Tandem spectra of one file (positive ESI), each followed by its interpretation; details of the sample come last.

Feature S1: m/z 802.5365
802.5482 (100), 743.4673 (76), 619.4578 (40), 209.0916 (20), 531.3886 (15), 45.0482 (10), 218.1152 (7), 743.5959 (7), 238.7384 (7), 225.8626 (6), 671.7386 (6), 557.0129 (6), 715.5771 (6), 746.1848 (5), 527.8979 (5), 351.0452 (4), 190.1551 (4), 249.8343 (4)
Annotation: Ion formula probably C44H78NNaO8P+. Eluted at 270 s.

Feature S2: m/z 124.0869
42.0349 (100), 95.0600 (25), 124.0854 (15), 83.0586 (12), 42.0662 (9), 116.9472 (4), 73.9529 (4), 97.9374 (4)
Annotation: Composition C6H10N3+; not identified further. A better scan would help confirm this. Eluted at 277 s.

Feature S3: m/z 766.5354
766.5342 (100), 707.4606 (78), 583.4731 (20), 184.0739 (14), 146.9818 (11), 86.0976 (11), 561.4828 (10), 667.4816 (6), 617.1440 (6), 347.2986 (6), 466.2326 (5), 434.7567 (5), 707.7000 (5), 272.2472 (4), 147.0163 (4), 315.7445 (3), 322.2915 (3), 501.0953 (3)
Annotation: Likely formula C41H78NO8P ([M+Na]+, ion C41H78NNaO8P+). Class: Glycerophospholipids. Eluted at 281 s.
Fragment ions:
- 146.9818 C2H5NaO4P+
- 466.2326 C22H38NNaO6P+
- 561.4828 C34H66NaO4+
- 583.4731 C38H63O4+
- 707.4606 C38H69NaO8P+ (C3H9N lost)
- 766.5342 C41H78NNaO8P+ precursor

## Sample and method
Sample origin: Mus musculus
Preparation in this study: Plasma lipidomics by CSH column LC-QTOF (Agilent 6530B), positive mode, MS/MS of pooled samples.
Material: plasma
Health: diabetic
Strain: NOD
Method: CSH lipidomics, positive mode, MS/MS, Agilent 6530B QTOF
Title: Metabolomics Workbench ST000075 - GNPS - Combined Metabolomics and Lipidomics of Type 1 Diabetes (QTOF)
MassIVE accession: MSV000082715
